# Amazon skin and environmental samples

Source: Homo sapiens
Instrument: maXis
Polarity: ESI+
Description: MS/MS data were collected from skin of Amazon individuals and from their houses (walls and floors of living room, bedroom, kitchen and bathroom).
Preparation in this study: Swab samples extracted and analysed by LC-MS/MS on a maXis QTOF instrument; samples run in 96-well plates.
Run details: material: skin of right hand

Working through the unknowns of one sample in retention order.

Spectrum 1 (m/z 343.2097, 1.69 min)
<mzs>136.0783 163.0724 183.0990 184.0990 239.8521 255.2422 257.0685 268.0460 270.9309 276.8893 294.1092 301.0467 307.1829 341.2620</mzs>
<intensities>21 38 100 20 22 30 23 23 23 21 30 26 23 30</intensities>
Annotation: Tentative composition C16H32NaO6+. Some main peaks are unassigned, so the spectrum may be mixed.

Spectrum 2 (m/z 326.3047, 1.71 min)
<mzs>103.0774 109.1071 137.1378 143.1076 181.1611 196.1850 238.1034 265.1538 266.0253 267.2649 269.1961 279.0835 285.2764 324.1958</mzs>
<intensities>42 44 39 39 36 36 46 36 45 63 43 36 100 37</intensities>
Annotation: Tentative composition C20H40NO2+. Some main peaks are unassigned, so the spectrum may be mixed.

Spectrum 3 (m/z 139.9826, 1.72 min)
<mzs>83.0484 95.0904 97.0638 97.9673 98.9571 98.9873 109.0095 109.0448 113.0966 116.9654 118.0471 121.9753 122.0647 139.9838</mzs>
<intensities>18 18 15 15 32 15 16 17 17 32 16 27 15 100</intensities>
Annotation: No confident match or formula.

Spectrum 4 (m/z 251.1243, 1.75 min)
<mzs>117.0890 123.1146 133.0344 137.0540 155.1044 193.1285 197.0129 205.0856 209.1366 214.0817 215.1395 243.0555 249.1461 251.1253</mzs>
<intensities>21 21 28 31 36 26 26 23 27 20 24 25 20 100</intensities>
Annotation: Tentative composition C12H20NaO4+. A better scan would help confirm this. Some main peaks are unassigned, so the spectrum may be mixed.

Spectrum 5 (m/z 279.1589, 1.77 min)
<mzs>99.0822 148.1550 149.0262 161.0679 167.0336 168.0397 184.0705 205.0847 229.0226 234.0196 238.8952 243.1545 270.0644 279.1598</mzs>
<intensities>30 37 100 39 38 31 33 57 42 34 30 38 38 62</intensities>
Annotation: Low-mass fragments fit 148.1550 C5H18N5+.

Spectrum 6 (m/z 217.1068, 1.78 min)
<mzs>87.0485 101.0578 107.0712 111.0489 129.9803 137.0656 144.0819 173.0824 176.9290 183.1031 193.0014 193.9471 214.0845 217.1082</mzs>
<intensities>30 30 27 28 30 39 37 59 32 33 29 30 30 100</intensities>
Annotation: Low-mass fragments fit 107.0712 C4H11O3+.

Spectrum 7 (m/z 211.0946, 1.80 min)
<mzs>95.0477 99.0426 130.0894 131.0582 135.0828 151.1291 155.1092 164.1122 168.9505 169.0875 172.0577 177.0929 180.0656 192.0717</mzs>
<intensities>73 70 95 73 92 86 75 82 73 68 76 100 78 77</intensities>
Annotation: Not annotated.

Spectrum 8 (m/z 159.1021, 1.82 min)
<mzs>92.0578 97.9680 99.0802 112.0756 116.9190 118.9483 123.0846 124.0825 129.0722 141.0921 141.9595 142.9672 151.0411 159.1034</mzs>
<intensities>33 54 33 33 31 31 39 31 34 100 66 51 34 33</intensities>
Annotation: Composition C8H15O3+; not identified further. Some main peaks are unassigned, so the spectrum may be mixed.

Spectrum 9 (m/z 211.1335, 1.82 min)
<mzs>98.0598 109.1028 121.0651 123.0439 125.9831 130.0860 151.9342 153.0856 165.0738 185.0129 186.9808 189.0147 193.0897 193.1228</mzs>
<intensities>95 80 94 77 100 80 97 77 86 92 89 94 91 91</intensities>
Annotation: Tentative composition C12H19O3+. Some main peaks are unassigned, so the spectrum may be mixed.

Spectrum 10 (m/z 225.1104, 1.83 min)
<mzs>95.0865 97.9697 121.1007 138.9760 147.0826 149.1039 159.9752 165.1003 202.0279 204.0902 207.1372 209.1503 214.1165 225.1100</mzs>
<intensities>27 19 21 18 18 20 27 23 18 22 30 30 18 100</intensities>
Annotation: Tentative composition C10H18NaO4+. A better scan would help confirm this. Some main peaks are unassigned, so the spectrum may be mixed.

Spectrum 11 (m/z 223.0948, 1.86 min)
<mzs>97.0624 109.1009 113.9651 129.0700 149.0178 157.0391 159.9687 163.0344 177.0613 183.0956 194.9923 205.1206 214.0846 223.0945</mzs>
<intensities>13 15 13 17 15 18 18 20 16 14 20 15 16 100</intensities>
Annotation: Tentative composition C10H16NaO4+. A better scan would help confirm this. Some main peaks are unassigned, so the spectrum may be mixed.

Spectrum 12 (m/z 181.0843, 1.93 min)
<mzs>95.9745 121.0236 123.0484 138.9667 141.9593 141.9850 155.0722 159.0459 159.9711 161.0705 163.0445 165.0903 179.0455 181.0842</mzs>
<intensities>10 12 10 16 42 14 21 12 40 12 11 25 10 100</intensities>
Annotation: Composition C8H14NaO3+; not identified further. Another ion of the same compound would help confirm this. Some main peaks are unassigned, so the spectrum may be mixed.

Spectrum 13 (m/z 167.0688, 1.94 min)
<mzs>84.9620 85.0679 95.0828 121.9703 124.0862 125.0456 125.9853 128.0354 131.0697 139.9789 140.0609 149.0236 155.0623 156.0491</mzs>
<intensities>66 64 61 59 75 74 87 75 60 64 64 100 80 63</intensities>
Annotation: No confident match or formula.

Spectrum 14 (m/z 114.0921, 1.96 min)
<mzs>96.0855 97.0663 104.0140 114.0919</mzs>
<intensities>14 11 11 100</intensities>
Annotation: Composition C6H12NO+; not identified further.

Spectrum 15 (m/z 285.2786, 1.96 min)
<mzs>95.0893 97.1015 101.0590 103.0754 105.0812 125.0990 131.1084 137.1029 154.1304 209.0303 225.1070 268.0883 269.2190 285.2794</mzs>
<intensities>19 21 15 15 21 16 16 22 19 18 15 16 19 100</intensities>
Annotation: Tentative composition C18H37O2+. Some main peaks are unassigned, so the spectrum may be mixed.
